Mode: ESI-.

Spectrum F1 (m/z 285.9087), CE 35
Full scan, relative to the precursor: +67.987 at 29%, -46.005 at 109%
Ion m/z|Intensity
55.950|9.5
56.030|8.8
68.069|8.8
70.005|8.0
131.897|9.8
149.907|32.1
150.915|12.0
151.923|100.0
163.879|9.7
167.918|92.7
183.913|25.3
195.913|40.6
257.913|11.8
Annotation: Reads as inorganic or metal-containing ion. Confidence 0.80. Observed at 227 s.

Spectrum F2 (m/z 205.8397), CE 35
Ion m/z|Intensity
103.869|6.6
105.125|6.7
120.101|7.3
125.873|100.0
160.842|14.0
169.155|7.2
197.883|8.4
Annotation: Reads as inorganic or metal-containing ion. Confidence 0.65. Observed at 228 s.

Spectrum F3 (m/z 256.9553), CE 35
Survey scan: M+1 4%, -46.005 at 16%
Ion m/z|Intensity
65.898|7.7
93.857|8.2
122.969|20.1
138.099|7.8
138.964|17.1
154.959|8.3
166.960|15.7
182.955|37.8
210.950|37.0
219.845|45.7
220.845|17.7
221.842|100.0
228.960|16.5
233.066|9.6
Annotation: Reads as inorganic or metal-containing ion. Confidence 0.80. Observed at 228 s.

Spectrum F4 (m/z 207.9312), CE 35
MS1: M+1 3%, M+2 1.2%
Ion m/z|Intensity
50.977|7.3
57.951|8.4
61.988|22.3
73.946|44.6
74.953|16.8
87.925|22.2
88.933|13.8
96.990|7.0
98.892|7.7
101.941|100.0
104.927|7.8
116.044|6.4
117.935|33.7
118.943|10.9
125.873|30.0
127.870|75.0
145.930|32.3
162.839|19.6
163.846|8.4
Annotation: Reads as inorganic or metal-containing ion. Confidence 0.80. Observed at 228 s.

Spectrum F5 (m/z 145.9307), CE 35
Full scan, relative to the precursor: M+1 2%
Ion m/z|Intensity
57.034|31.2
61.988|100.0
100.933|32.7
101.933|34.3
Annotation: Reads as inorganic or metal-containing ion. Confidence 0.65. Observed at 228 s.

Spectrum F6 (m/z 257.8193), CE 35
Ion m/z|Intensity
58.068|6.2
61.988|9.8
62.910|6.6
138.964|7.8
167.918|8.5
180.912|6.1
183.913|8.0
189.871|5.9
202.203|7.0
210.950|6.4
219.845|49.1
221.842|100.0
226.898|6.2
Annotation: Reads as inorganic or metal-containing ion. Confidence 0.80. Observed at 229 s.

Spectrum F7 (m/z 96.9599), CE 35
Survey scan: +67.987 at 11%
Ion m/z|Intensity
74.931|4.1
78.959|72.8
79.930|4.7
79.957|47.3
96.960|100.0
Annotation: Reads as inorganic or metal-containing ion. Confidence 0.65. Observed at 229 s.

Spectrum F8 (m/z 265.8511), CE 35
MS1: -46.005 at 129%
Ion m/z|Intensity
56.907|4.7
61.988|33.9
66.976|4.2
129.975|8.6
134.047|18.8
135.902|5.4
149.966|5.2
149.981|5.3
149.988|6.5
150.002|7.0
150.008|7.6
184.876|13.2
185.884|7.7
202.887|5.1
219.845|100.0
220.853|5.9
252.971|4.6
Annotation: Reads as inorganic or metal-containing ion. Confidence 0.80. Observed at 230 s.

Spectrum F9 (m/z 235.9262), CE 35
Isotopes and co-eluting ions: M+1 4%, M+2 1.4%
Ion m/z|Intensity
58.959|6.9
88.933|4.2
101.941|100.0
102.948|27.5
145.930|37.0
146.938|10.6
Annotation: Reads as inorganic or metal-containing ion. Confidence 0.80. Observed at 230 s.

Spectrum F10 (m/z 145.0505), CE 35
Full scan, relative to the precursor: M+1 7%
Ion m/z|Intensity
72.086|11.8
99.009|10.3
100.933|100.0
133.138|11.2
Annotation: Composition C6H9O4-; not identified further. This scan alone may not settle the call. Some main peaks are unassigned, so the spectrum may be mixed. Observed at 230 s.

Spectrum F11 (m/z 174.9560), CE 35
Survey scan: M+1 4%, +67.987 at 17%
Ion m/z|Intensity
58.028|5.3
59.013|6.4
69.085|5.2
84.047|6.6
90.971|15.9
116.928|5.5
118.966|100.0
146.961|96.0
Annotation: Likely calcium adduct ion: CaC3H3O6-. Confidence 0.89. Observed at 230 s.

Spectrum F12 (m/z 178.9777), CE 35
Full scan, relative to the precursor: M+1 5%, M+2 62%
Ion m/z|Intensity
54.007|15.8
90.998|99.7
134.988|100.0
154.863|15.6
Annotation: Reads as inorganic or metal-containing ion. This scan alone may not settle the call. Confidence 0.78. Observed at 231 s.

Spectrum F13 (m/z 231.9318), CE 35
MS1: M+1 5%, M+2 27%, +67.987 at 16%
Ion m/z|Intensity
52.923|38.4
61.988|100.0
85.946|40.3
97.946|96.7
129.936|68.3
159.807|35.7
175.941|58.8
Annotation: Reads as inorganic or metal-containing ion. Confidence 0.80. Observed at 231 s.

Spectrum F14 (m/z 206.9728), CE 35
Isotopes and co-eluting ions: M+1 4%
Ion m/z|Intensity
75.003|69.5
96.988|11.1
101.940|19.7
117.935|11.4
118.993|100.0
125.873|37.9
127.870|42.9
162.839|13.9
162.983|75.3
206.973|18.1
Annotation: Reads as inorganic or metal-containing ion. Confidence 0.80. Observed at 231 s.

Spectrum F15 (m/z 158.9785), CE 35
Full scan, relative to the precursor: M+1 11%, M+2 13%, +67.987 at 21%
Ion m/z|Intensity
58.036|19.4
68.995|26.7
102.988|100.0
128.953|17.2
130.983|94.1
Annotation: Likely magnesium adduct ion: MgC3H3O6-. This scan alone may not settle the call. Confidence 0.84. Observed at 231 s.

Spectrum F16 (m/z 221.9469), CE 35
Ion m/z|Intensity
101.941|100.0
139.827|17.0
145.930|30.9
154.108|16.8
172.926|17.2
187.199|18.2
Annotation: Reads as inorganic or metal-containing ion. Confidence 0.65. Observed at 231 s.

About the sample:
Organism: Vibrio cholerae
Acquired on: Thermo Fusion Orbitrap
Method: rp neg
Material: bacterial cells
Strain: N16961 background
Sample: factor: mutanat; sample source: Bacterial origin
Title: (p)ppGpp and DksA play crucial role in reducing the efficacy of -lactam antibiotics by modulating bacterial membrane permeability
